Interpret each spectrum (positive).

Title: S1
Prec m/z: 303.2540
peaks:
79.054 / 405 C6H7+
81.069 / 3496 C6H9+
82.075 / 307
83.085 / 1543 C6H11+
85.100 / 3667
89.059 / 418
95.085 / 6621 C7H11+
96.090 / 823
97.098 / 1641
99.118 / 1255 C7H15+
109.102 / 2888 C8H13+ (loss of C9H22O4)
110.099 / 281
111.118 / 2405 C8H15+ (loss of C9H20O4)
113.132 / 373
123.117 / 1791 C9H15+ (loss of C8H20O4)
126.051 / 268
137.132 / 817 C10H17+ (loss of C7H18O4)
141.165 / 301
145.123 / 307
150.956 / 294
151.075 / 248
151.148 / 242
159.135 / 248
171.002 / 261
177.166 / 248
193.198 / 778
195.096 / 301
211.206 / 7969 C14H27O+ (loss of C3H8O3)
212.211 / 1765
229.220 / 1000
230.217 / 712
245.005 / 248
248.232 / 255
285.244 / 10000
286.249 / 2399
294.098 / 320
END
Composition C17H35O4+; not identified further. A better scan would help confirm this. tR 348 s.

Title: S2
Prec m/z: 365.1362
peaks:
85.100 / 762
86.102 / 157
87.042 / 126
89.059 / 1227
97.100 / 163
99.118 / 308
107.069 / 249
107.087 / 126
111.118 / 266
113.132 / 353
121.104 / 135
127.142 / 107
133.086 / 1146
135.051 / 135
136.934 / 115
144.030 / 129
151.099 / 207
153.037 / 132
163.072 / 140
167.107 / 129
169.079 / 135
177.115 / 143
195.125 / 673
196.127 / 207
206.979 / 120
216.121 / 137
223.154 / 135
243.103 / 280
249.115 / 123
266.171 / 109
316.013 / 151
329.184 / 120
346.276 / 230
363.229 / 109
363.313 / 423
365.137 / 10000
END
Ion formula probably C20H22NaO5+. Another ion of the same compound would help confirm this. tR 345 s.

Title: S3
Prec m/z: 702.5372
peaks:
85.100 / 1741
89.059 / 7983 C4H9O2+
90.064 / 609
99.116 / 956 C7H15+
113.131 / 571
117.091 / 1005 C6H13O2+
127.149 / 603 C9H19+
131.071 / 851 C6H11O3+
133.086 / 7236 C6H13O3+
134.090 / 379
135.103 / 399
161.118 / 593 C8H17O3+
175.093 / 379
177.114 / 6011
178.117 / 338
183.212 / 1620
184.217 / 357
221.140 / 1814
227.237 / 765 C15H31O+
265.165 / 660 C12H25O6+
266.168 / 386
271.261 / 1541
283.175 / 644 C12H27O7+
309.191 / 552 C14H29O7+
315.289 / 1954 C19H39O3+
316.288 / 488
327.202 / 472 C14H31O8+
353.229 / 424
371.234 / 312
397.256 / 462
459.282 / 654 C20H43O11+
503.310 / 2397
685.511 / 6201 C35H73O12+ (loss of NH3)
686.512 / 2397
687.523 / 574
702.539 / 10000 C35H76NO12+ precursor
END
[M+NH4]+ of C35H72O12; a weak lead is CCCCCCCCCCCCCOCCOCCOCCOCCOCCOCCOCCOCCOCCOCCOCCO or something close to it. Class: Organooxygen compounds. tR 365 s.
Structure candidates for C35H72O12 [M+NH4]+, most likely first: CCCCCCCCCCCCCOCCOCCOCCOCCOCCOCCOCCOCCOCCOCCOCCO: 41% | CC(C)CCCCCCCCCCOCCOCCOCCOCCOCCOCCOCCOCCOCCOCCOCCO: 7% | not listed: 52%

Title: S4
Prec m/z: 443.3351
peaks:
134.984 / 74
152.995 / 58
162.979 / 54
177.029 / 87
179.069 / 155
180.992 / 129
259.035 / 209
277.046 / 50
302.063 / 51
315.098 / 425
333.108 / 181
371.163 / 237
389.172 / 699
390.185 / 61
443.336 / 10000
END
Ion formula probably C23H48NaO6+. Another ion of the same compound would help confirm this. tR 372 s.

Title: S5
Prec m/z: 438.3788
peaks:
85.101 / 1012 C6H13+
89.059 / 7471
99.117 / 865 C7H15+
111.117 / 302
113.129 / 294
117.090 / 343
133.058 / 800
133.086 / 8472
151.094 / 767
151.875 / 302
175.150 / 392
177.111 / 1534
183.196 / 563
183.215 / 465
195.122 / 588 C8H19O5+
205.133 / 294
227.233 / 359
230.144 / 318
233.187 / 318
239.151 / 10000
240.154 / 792
249.071 / 335
260.997 / 400
304.164 / 433
315.291 / 310
326.211 / 310
337.213 / 963
368.222 / 318
378.087 / 416
387.245 / 318
415.199 / 800
421.350 / 3232
423.342 / 367
423.369 / 343
433.194 / 310
435.786 / 302
END
Ion formula probably C23H52NO6+. A better scan would help confirm this. tR 381 s.
Structure candidates for C23H48O6 [M+NH4]+, most likely first: 2-[2-[2-[2-(2-tridecoxyethoxy)ethoxy]ethoxy]ethoxy]ethanol, CCCCCCCCCCCCCOCCOCCOCCOCCOCCO: 10% | not listed: 90%

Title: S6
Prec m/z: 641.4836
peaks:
85.102 / 2749
87.045 / 848
89.060 / 10000 C4H9O2+
95.086 / 314
97.103 / 358
99.118 / 694 C7H15+
103.041 / 375
105.035 / 298
107.070 / 512 C4H11O3+
113.131 / 865
117.090 / 843 C6H13O2+
127.150 / 1201
133.086 / 9126 C6H13O3+
134.090 / 942
135.101 / 320
137.133 / 485 C10H17+
177.113 / 4749 C8H17O4+
178.117 / 705
183.211 / 1515 C13H27+
221.142 / 953
239.148 / 314
271.153 / 375
271.263 / 948 C17H35O2+
283.176 / 320
315.286 / 937
325.200 / 1300 C18H29O5+
327.200 / 320
337.105 / 1631
338.106 / 325
371.232 / 408
437.350 / 341
459.276 / 485
460.281 / 634
623.441 / 413
639.426 / 309
641.477 / 408 C33H69O11+ precursor
END
[M+H]+ of C33H68O11; a weak lead is C13-Alcohol-10-ethoxylate, CCCCCCCCCCCCCOCCOCCOCCOCCOCCOCCOCCOCCOCCOCCO or something close to it. Class: Organooxygen compounds. tR 375 s.
Structure candidates for C33H68O11 [M+H]+, most likely first: C13-Alcohol-10-ethoxylate, CCCCCCCCCCCCCOCCOCCOCCOCCOCCOCCOCCOCCOCCOCCO: 34% | CC(C)CCCCCCCCCCOCCOCCOCCOCCOCCOCCOCCOCCOCCOCCO: 3% | not listed: 63%

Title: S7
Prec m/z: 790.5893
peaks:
85.101 / 956 C6H13+
87.043 / 529
89.059 / 4265 C4H9O2+
99.115 / 678
109.099 / 222
113.135 / 385
117.092 / 245 C6H13O2+
127.147 / 233 C9H19+
131.070 / 602 C6H11O3+
133.087 / 3623 C6H13O3+
134.089 / 546
175.095 / 270
177.112 / 1617 C8H17O4+
221.138 / 1221 C10H21O5+
227.237 / 416 C15H31O+
265.165 / 571 C12H25O6+
271.264 / 326 C17H35O2+
309.190 / 388 C14H29O7+
315.288 / 627
316.292 / 419
327.199 / 264
359.320 / 270
398.244 / 256
441.273 / 267
459.287 / 301
479.209 / 231
485.295 / 267
489.350 / 293
529.321 / 247
551.308 / 211
591.358 / 740 C26H55O14+ (loss of C13H29N)
592.359 / 318
773.560 / 2737 C39H81O14+ (loss of NH3)
774.571 / 1477
775.561 / 222
790.590 / 10000 C39H84NO14+ precursor
END
C39H84NO14+; most likely C39H80O14 as [M+NH4]+. No structure assigned. Class: Organooxygen compounds. tR 351 s.
Structure candidates for C39H80O14 [M+NH4]+, most likely first: CCCCCCCCCCCCCOCCOCCOCCOCCOCCOCCOCCOCCOCCOCCOCCOCCOCCO: 37% | CC(C)CCCCCCCCCCOCCOCCOCCOCCOCCOCCOCCOCCOCCOCCOCCOCCOCCO: 6% | not listed: 57%

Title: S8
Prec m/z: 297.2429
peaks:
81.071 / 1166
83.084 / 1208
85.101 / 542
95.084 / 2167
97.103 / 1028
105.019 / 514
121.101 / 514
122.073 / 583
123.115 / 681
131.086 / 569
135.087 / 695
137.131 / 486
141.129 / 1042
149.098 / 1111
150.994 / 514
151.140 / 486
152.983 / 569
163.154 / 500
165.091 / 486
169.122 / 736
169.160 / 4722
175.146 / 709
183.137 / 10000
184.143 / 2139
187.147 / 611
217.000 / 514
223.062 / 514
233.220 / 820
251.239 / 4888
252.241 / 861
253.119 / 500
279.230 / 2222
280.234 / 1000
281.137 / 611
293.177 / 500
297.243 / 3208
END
Composition C18H33O3+; not identified further. A better scan would help confirm this. tR 345 s.

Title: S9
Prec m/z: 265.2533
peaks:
79.054 / 1398 C6H7+ (loss of C12H26O)
81.070 / 3281 C6H9+ (loss of C12H24O)
83.085 / 1699 C6H11+ (loss of C12H22O)
85.064 / 734 C5H9O+ (loss of C13H24)
85.102 / 927 C6H13+ (loss of C12H20O)
93.070 / 2996 C7H9+ (loss of C11H24O)
94.073 / 649
95.085 / 2479 C7H11+ (loss of C11H22O)
96.089 / 548
97.063 / 996
97.102 / 857 C7H13+ (loss of C11H20O)
98.104 / 594
99.080 / 602 C6H11O+ (loss of C12H22)
107.085 / 1344 C8H11+ (loss of C10H22O)
109.101 / 3613 C8H13+ (loss of C10H20O)
111.077 / 679
111.117 / 1653 C8H15+ (loss of C10H18O)
121.102 / 2170 C9H13+ (loss of C9H20O)
123.115 / 1969
127.148 / 371 C9H19+ (loss of C9H14O)
135.115 / 2549
136.118 / 772
137.136 / 656
149.132 / 1259 C11H17+ (loss of C7H16O)
153.128 / 564 C10H17O+ (loss of C8H16)
163.150 / 2340
165.162 / 1428
177.162 / 517
179.176 / 602
195.177 / 417
196.178 / 494
205.199 / 641
223.105 / 440
247.245 / 5205
248.246 / 1444
265.253 / 10000 C18H33O+ precursor
END
Composition C18H33O+; not identified further. tR 351 s.

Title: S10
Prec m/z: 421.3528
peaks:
80.947 / 377
85.102 / 1552 C6H13+
86.106 / 303
87.045 / 579
88.070 / 478
89.059 / 10000
96.089 / 413
97.101 / 331
99.115 / 698
107.070 / 358
119.003 / 358
133.086 / 7300
134.089 / 1221
134.990 / 579
136.077 / 404
142.089 / 358
151.096 / 1423 C6H15O4+
152.993 / 404
162.980 / 450
177.112 / 1212
178.117 / 597
180.991 / 2305
183.210 / 588
198.998 / 597
237.053 / 569
238.973 / 312
239.151 / 3442
254.200 / 542
271.132 / 386
277.212 / 340
311.130 / 551
315.116 / 422
364.169 / 358
373.036 / 349
406.713 / 321
415.200 / 579
END
C23H49O6+; most likely C23H48O6 as [M+H]+. No structure assigned. A better scan would help confirm this. tR 379 s.
Structure candidates for C23H48O6 [M+H]+, most likely first: 2-[2-[2-[2-(2-tridecoxyethoxy)ethoxy]ethoxy]ethoxy]ethanol, CCCCCCCCCCCCCOCCOCCOCCOCCOCCO: 35% | CCCCCCCC(CCCCC)OCCOCCOCCOCCOCCO: 4% | CCCCCCCCC(CCCC)OCCOCCOCCOCCOCCO: 3% | not listed: 58%

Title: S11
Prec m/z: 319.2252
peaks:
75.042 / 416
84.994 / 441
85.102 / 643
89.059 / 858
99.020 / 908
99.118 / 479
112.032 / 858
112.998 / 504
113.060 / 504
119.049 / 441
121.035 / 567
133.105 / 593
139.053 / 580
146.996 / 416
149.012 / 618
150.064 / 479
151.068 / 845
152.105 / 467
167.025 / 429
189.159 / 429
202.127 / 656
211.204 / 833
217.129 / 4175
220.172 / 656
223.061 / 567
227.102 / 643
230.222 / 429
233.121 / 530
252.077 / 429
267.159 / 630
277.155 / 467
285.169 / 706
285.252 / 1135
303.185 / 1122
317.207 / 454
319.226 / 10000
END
Composition C18H32NaO3+; not identified further. Another ion of the same compound would help confirm this. tR 349 s.

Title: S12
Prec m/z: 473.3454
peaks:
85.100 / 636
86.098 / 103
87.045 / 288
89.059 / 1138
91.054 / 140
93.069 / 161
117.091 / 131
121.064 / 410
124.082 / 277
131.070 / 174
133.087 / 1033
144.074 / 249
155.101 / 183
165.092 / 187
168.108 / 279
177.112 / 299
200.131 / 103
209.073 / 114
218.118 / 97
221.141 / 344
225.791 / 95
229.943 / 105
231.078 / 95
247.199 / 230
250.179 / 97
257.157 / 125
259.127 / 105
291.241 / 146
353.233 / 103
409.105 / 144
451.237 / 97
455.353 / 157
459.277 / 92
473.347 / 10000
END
Ion formula probably C24H50NaO7+. A better scan would help confirm this. tR 344 s.

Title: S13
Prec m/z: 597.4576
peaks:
85.101 / 1464 C6H13+
87.044 / 595 C4H7O2+
89.060 / 10000 C4H9O2+
99.117 / 754 C7H15+
100.121 / 223
107.069 / 226
111.118 / 487 C8H15+
113.134 / 1066
117.092 / 450 C6H13O2+
127.146 / 748
131.070 / 388
133.086 / 7300 C6H13O3+
134.089 / 799
135.091 / 272
141.164 / 533 C10H21+
177.113 / 4102
178.116 / 468
183.212 / 982 C13H27+
184.211 / 253
195.121 / 264
221.138 / 896 C10H21O5+
222.147 / 234
227.237 / 406 C15H31O+
265.168 / 447
271.259 / 309
283.176 / 336
315.291 / 662
316.294 / 234
327.206 / 204
341.299 / 309
371.226 / 436
415.255 / 1238 C18H39O10+ (loss of C13H26)
416.260 / 280
597.454 / 420 C31H65O10+ precursor
END
C31H65O10+; most likely C31H64O10 as [M+H]+. No structure assigned. Class: Organooxygen compounds. tR 369 s.
Structure candidates for C31H64O10 [M+H]+, most likely first: CCCCCCCCCCCCCOCCOCCOCCOCCOCCOCCOCCOCCOCCO: 35% | CCCCCCCCCCC(C)COCCOCCOCCOCCOCCOCCOCCOCCOCCO: 4% | CC(C)CCCCCCCCCCOCCOCCOCCOCCOCCOCCOCCOCCOCCO: 4% | CCCCCCCC(CCCCC)OCCOCCOCCOCCOCCOCCOCCOCCOCCO: 3% | not listed: 54%

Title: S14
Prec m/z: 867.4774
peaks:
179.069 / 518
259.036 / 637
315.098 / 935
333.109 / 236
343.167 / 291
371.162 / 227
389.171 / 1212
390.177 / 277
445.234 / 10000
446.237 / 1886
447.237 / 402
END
Ion formula probably C40H78NaO14P2+. tR 373 s.

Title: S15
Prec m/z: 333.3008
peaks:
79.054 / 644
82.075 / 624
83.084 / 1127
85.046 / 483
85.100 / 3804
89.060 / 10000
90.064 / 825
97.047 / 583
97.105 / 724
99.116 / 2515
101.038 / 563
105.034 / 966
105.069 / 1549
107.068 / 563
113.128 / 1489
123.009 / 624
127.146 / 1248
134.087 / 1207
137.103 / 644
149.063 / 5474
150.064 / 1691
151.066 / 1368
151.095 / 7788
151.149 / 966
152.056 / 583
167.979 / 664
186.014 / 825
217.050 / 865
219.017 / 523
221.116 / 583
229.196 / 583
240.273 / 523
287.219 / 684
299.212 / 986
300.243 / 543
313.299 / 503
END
C19H41O4+; most likely C19H40O4 as [M+H]+. No structure assigned. tR 376 s.

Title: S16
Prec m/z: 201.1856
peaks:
75.043 / 674 C3H7O2+ (loss of C9H18)
81.071 / 763
83.050 / 1199 C5H7O+ (loss of C7H18O)
83.085 / 890
84.089 / 365
85.101 / 1000 C6H13+ (loss of C6H12O2)
87.044 / 282 C4H7O2+ (loss of C8H18)
87.077 / 227
89.059 / 3416
90.061 / 315
95.086 / 1128 C7H11+ (loss of C5H14O2)
97.065 / 846 C6H9O+ (loss of C6H16O)
97.992 / 619
101.059 / 669 C5H9O2+ (loss of C7H16)
103.076 / 4482 C5H11O2+ (loss of C7H14)
107.087 / 475
109.102 / 475 C8H13+ (loss of C4H12O2)
111.081 / 287
113.098 / 381
116.007 / 232
117.091 / 2852 C6H13O2+ (loss of C6H12)
121.084 / 508
121.099 / 332
125.097 / 669
129.092 / 221 C7H13O2+ (loss of C5H12)
131.108 / 547
145.122 / 619 C8H17O2+ (loss of C4H8)
158.118 / 287
159.140 / 718
163.148 / 276
168.102 / 398
181.164 / 376
183.177 / 326
184.180 / 232
188.114 / 249
201.187 / 10000 C12H25O2+ precursor
END
C12H25O2+; most likely C12H24O2 as [M+H]+. No structure assigned. Class: Fatty Acyls. tR 338 s.
Structure candidates for C12H24O2 [M+H]+, most likely first: Dodecanoic acid, CCCCCCCCCCCC(=O)O: 30% | not listed: 70%

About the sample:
Organism: Homo sapiens
MS platform: maXis
Preparation in this study: Stool extracted with ethanol/methanol, injected in 50% MeOH, C18 reversed-phase UHPLC, Bruker maXis Impact, positive-mode LC-MS/MS.
This injection: clinical group: rotavirus vaccine responder; recent antibiotic use: Never; extract: ethanol extraction; material: stool
Title: CMI - UVA Fecal Metabolomics 10.11.2018
